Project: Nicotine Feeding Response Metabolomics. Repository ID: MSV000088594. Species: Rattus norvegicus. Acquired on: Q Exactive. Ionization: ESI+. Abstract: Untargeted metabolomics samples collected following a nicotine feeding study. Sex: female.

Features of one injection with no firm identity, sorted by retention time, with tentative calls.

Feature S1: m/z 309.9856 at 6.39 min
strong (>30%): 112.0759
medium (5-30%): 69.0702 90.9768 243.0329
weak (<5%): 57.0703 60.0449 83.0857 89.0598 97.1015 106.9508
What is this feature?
Ranked ion formulas (unconfirmed): C6H11NNaO8P2+ 0.21. Small ions: 69.0702 C5H9+.

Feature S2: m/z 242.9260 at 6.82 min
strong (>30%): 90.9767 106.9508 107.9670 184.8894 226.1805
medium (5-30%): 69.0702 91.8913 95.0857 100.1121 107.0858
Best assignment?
Likely inorganic or metal-containing ion.

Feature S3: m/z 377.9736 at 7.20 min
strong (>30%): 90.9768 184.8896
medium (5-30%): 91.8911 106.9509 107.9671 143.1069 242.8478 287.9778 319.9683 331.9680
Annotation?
Likely inorganic or metal-containing ion.

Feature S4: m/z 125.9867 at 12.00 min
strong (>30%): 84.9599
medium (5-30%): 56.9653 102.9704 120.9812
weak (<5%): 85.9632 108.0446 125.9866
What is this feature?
Probably not a sample metabolite as such: calcium adduct ion, CaC3H4NO2+.
